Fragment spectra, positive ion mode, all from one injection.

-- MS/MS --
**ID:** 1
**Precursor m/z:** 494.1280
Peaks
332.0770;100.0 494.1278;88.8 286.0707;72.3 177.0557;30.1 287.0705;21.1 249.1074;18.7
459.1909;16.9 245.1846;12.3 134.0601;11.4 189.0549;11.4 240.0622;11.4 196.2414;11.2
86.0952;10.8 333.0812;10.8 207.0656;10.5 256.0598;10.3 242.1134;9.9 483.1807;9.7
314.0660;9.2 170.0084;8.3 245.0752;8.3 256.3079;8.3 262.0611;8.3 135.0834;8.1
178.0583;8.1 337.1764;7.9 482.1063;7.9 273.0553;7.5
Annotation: Fragments with one fitting formula: 86.0952 C5H12N+. Formula: undetermined. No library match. It comes off at 3.3 min.

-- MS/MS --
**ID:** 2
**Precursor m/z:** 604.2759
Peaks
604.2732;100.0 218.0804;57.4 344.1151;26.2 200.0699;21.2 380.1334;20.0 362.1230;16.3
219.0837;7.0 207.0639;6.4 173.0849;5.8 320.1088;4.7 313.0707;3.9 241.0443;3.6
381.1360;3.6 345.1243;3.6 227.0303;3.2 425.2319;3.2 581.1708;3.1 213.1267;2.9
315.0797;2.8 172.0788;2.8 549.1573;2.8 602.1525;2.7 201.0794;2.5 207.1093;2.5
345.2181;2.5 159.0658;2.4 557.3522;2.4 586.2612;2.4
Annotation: Tentative formulas, best first: C26H47NNaO11S+ 0.11. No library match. It comes off at 3.4 min.

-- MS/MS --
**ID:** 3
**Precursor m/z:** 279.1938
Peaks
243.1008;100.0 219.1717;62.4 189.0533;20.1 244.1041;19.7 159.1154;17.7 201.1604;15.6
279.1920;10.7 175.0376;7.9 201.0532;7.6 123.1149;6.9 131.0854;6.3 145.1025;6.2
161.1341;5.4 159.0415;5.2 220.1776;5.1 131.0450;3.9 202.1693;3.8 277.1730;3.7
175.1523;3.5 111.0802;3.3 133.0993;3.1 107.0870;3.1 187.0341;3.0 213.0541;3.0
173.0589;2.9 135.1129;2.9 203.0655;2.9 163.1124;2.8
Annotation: Neutral losses: C2H4O2 to 219.1717. Main product ions: 219.1717 C15H23O+, 201.1604 C15H21+, 159.1154 C12H15+, 123.1149 C9H15+. Best ion formula, uncertain: C17H27O3+. Some main peaks are unassigned, so the spectrum may be mixed. It comes off at 3.9 min.

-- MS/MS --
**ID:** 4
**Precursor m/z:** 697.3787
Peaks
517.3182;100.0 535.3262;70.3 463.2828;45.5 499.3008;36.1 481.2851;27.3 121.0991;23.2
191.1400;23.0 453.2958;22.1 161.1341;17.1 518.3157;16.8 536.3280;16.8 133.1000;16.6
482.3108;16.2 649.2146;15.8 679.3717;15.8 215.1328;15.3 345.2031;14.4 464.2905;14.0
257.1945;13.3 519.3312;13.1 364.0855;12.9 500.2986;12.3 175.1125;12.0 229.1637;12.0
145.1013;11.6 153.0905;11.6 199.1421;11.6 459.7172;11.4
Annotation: Fragment formulas: 535.3262 C30H47O8+, 517.3182 C23H49O12+, 499.3008 C30H43O6+, 463.2828 C23H43O9+. Best ion formula, uncertain: C36H57O13+. It comes off at 3.9 min.
Possible structures for C36H56O13 [M+H]+ (probability): CC1(C)CCC2(C(=O)OC3OC(CO)C(O)C(O)C3O)CCC3(C)C(=CC(=O)C4C5(C)CC(O)C(O)C(C)(CO)C5C(O)CC43C)C2C1O, p=14%; CC1(C)C(=O)C(OC2OC(CO)C(O)C(O)C2O)CC2C1=CCC1C2(C)C(=O)CC2(C)C(C(C)(O)C(=O)CC(O)C(C)(C)O)C(O)CC12C, p=6%; none of these, p=80%

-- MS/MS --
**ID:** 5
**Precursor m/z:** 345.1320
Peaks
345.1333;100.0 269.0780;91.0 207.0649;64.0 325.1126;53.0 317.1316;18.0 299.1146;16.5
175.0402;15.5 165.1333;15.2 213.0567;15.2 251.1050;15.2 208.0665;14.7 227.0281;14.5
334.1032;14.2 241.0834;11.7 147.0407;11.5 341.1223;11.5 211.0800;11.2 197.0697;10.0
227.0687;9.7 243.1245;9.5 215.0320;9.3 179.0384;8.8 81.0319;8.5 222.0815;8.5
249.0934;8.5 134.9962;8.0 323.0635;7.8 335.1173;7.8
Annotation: Best ion formula, uncertain: C19H21O6+. A better scan would help confirm this. It comes off at 3.9 min.

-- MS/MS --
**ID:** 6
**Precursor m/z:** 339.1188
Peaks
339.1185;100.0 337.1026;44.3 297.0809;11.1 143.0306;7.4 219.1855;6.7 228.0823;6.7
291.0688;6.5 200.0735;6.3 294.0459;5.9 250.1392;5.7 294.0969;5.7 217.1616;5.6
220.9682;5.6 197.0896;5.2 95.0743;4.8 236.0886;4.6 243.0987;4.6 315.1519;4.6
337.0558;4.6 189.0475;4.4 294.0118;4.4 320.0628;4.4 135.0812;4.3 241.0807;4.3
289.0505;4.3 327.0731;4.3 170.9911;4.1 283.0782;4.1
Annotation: Neutral losses: CH3NO to 294.0969. Tentative formulas, best first: C15H19N2O7+ 0.18. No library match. It comes off at 4.0 min.

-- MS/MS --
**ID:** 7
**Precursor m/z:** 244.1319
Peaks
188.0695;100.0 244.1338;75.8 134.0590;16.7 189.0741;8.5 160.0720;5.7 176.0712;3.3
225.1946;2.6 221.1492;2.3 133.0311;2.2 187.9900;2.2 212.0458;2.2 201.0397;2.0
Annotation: Tentative formulas, best first: C15H18NO2+ 0.62. If right, neutral C15H17NO2, [M+H]+. If C15H18NO2+: fragment formulas: 188.0695 C11H10NO2+, 134.0590 C8H8NO+. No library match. It comes off at 4.9 min.

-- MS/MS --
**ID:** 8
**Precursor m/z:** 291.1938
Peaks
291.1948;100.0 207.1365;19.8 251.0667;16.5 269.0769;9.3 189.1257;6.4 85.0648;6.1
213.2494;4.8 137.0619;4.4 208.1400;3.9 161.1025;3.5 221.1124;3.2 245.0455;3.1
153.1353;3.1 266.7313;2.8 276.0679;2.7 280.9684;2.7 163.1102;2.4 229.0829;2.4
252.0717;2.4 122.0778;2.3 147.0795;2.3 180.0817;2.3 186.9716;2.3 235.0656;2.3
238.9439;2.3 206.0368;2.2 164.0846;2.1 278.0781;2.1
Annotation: Best ion formula, uncertain: C18H27O3+. A better scan would help confirm this. It comes off at 5.7 min.

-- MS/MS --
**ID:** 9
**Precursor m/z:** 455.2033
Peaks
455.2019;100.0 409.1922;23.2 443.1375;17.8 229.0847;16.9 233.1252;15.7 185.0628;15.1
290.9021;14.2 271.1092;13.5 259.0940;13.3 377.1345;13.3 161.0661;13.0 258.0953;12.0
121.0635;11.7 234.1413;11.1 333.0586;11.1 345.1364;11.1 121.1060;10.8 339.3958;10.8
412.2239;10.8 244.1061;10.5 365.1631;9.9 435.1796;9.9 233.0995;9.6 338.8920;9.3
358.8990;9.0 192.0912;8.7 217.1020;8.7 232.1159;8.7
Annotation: Neutral losses: CH2O2 to 409.1922. Best ion formula, uncertain: C26H31O7+. A better scan would help confirm this. It comes off at 5.8 min.

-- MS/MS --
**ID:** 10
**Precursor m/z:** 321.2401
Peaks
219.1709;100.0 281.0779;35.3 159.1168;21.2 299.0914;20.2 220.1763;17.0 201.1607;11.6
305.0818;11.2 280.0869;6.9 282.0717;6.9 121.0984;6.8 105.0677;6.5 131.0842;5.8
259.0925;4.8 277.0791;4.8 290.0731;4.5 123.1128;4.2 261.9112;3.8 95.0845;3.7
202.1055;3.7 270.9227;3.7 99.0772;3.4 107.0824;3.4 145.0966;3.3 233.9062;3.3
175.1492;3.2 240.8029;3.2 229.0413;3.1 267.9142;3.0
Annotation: Ion C20H33O3+, likely [M+H]+ of C20H32O3; structure open. It comes off at 5.8 min.

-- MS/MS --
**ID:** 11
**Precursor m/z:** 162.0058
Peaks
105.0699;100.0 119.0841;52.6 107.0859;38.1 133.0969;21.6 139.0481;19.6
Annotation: Formula: undetermined. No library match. It comes off at 6.5 min.

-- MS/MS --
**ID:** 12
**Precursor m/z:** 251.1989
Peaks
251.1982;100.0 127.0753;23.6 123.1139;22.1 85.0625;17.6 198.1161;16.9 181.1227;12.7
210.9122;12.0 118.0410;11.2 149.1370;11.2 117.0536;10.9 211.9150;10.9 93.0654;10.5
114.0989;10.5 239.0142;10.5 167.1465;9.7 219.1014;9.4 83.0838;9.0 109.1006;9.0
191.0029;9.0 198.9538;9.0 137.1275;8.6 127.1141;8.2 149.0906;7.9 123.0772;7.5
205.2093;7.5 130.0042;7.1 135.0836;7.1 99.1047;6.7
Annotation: Best ion formula, uncertain: C16H27O2+. A better scan would help confirm this. It comes off at 6.8 min.

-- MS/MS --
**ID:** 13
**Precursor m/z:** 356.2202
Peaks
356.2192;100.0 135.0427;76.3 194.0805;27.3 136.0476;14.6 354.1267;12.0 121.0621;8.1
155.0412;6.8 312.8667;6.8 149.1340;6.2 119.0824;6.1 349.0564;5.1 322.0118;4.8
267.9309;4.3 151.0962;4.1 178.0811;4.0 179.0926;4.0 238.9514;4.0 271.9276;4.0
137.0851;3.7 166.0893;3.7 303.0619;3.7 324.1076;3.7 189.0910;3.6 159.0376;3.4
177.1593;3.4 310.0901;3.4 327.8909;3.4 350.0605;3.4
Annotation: Best ion formula, uncertain: C22H30NO3+. A better scan would help confirm this. It comes off at 6.9 min.

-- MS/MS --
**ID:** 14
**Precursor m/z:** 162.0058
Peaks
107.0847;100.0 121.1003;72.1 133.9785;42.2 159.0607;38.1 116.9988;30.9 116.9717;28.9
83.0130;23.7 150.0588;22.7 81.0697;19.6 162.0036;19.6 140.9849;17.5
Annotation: Fragments with one fitting formula: 83.0130 C4H3O2+. Formula: undetermined. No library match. It comes off at 7.9 min.

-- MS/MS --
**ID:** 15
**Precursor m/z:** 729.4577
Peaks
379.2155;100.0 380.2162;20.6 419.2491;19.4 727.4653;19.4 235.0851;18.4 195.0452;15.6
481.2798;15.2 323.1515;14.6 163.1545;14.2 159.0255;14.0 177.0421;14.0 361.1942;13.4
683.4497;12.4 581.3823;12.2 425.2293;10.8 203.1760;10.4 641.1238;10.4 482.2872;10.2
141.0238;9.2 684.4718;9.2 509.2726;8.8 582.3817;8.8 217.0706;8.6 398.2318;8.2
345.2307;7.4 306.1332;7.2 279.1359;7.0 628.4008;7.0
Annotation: Neutral losses: CH2O2 to 683.4497. Fragments with one fitting formula: 163.1545 C6H19N4O+. Tentative formulas, best first: C43H61N4O6+ 0.11. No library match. It comes off at 8.1 min.

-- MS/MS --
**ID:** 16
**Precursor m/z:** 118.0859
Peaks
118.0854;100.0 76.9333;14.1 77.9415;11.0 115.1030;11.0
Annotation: Best ion formula, uncertain: C5H12NO2+. It comes off at 13.6 min.

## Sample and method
Species: Citrus sinensis
Mass spectrometer: maXis 4G
Preparation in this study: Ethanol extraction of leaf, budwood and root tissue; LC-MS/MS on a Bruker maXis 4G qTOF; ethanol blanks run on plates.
Material: Leaf
Disease rating: 2.5
Setting: orchard grove
Strain: Parson Brown scion
Genotype: rootstock Sour Orange
Health: Survivor
Extract: ethanol
Title: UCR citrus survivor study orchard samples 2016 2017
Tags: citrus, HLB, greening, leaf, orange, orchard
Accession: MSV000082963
